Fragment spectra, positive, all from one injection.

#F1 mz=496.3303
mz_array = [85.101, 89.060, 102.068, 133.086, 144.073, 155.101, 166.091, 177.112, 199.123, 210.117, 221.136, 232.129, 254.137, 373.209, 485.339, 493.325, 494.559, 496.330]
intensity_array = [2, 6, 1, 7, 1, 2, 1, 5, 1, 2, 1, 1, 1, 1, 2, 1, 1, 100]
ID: By mass alone: 133.086 C6H13O3+, 89.060 C4H9O2+, 85.101 C6H13+. It comes off at 7.5 min.

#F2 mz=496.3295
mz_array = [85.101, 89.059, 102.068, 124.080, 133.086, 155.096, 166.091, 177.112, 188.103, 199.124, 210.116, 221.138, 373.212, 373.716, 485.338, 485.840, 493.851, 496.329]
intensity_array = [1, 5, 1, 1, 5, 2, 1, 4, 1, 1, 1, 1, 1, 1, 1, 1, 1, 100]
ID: By mass alone: 133.086 C6H13O3+, 89.059 C4H9O2+, 85.101 C6H13+. It comes off at 7.5 min.

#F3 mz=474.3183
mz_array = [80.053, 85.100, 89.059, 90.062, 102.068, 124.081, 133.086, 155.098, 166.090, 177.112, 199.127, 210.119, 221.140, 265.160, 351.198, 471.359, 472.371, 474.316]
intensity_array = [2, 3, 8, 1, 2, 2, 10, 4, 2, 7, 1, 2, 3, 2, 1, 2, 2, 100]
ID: By mass alone: 133.086 C6H13O3+, 89.059 C4H9O2+. It comes off at 7.5 min.

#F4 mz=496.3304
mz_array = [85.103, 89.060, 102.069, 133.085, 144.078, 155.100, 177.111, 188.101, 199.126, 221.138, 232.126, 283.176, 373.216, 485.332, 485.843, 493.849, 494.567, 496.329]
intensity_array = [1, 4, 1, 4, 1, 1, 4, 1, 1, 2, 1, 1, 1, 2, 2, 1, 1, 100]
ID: By mass alone: 133.085 C6H13O3+, 89.060 C4H9O2+. It comes off at 7.5 min.

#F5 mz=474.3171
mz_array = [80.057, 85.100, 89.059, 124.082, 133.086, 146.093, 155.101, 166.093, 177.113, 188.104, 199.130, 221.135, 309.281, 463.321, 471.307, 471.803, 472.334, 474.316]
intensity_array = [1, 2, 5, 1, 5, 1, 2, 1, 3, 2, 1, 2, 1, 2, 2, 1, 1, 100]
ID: By mass alone: 133.086 C6H13O3+, 89.059 C4H9O2+. It comes off at 7.5 min.

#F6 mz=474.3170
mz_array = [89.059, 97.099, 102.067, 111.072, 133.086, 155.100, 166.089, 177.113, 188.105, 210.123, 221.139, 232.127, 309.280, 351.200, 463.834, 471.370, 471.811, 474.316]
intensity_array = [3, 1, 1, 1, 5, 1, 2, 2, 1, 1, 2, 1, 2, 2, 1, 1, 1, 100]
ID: By mass alone: 133.086 C6H13O3+, 89.059 C4H9O2+. It comes off at 7.5 min.

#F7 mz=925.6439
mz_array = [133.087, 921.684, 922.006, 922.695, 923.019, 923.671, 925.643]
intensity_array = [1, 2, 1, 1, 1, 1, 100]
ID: Ion formula probably C46H94NaO16+. Another ion of the same compound would help confirm this. It comes off at 7.5 min.

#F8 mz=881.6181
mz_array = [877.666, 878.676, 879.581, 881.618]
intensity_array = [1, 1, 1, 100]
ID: Ion formula probably C44H90NaO15+. Another ion of the same compound would help confirm this. It comes off at 7.6 min.

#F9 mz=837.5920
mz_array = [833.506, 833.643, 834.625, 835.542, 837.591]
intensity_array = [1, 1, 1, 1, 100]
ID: Ion formula probably C42H86NaO14+. Another ion of the same compound would help confirm this. It comes off at 7.6 min.

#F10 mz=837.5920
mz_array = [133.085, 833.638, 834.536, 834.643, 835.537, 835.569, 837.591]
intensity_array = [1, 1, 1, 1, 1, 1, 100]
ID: Ion formula probably C42H86NaO14+. Another ion of the same compound would help confirm this. It comes off at 7.6 min.

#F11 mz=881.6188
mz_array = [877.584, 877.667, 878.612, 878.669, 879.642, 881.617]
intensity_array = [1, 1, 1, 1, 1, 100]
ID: Ion formula probably C44H90NaO15+. Another ion of the same compound would help confirm this. It comes off at 7.6 min.

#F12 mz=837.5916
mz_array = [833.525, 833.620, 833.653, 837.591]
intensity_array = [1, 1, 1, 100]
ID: Ion formula probably C42H86NaO14+. Another ion of the same compound would help confirm this. It comes off at 7.6 min.

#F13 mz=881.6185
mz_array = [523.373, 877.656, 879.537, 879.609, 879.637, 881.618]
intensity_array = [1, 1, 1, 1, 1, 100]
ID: Ion formula probably C44H90NaO15+. Another ion of the same compound would help confirm this. It comes off at 7.6 min.

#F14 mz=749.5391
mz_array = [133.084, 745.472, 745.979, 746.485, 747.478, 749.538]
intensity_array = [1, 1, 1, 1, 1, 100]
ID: Ion formula probably C38H78NaO12+. Another ion of the same compound would help confirm this. It comes off at 7.6 min.

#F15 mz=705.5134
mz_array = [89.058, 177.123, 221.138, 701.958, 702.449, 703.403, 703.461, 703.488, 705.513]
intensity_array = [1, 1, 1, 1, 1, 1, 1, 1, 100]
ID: Ion formula probably C36H74NaO11+. Another ion of the same compound would help confirm this. It comes off at 7.6 min.

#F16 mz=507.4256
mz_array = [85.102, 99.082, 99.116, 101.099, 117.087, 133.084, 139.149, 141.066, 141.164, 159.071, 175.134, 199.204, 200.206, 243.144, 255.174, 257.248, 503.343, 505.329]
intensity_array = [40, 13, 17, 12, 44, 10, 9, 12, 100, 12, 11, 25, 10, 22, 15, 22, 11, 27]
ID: Ion formula probably C28H59O7+. A better scan would help confirm this. It comes off at 7.6 min.

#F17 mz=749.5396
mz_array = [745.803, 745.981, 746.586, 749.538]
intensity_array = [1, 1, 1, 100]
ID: Ion formula probably C38H78NaO12+. Another ion of the same compound would help confirm this. It comes off at 7.6 min.

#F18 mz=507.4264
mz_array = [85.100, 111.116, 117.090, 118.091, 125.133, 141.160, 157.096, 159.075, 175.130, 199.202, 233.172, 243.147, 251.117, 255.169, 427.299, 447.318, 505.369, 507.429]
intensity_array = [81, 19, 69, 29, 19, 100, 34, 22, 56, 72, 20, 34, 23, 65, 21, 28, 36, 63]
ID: By mass alone: 125.133 C9H17+, 111.116 C8H15+, 85.100 C6H13+. It comes off at 7.6 min.

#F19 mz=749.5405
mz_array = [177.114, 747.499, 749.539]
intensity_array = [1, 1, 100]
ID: Ion formula probably C38H78NaO12+. Another ion of the same compound would help confirm this. It comes off at 7.6 min.

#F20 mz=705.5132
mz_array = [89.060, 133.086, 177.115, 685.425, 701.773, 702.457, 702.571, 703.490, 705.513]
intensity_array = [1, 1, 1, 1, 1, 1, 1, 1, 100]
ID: Ion formula probably C36H74NaO11+. Another ion of the same compound would help confirm this. It comes off at 7.7 min.

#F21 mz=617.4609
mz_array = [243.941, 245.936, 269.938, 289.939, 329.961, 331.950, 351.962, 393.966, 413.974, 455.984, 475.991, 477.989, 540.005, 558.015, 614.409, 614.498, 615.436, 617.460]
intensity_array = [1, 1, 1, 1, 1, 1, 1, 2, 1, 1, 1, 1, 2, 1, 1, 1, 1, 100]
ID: Ion formula probably C32H66NaO9+. Another ion of the same compound would help confirm this. It comes off at 7.7 min.

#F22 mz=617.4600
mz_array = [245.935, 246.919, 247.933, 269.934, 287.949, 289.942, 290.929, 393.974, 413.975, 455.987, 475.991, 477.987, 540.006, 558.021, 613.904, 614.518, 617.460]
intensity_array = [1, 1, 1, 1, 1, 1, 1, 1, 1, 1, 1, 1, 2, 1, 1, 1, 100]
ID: Ion formula probably C32H66NaO9+. Another ion of the same compound would help confirm this. It comes off at 7.7 min.

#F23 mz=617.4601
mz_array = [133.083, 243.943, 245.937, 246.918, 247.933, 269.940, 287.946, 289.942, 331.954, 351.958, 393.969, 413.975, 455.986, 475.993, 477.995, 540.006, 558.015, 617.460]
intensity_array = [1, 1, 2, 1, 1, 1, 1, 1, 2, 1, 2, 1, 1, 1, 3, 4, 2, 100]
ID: Composition C32H66NaO9+; not identified further. Another ion of the same compound would help confirm this. It comes off at 7.7 min.

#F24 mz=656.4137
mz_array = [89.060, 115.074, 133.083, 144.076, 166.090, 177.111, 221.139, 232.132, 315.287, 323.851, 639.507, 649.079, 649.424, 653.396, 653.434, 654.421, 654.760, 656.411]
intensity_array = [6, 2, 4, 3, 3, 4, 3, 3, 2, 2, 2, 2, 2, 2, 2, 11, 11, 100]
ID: By mass alone: 144.076 C5H10N3O2+, 89.060 C4H9O2+. It comes off at 7.7 min.

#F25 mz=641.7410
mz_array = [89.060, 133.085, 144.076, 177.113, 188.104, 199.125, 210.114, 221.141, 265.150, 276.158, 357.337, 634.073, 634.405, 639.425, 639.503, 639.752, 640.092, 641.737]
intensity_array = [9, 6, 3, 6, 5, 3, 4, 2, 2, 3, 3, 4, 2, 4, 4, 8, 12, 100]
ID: By mass alone: 144.076 C5H10N3O2+, 89.060 C4H9O2+. It comes off at 7.7 min.
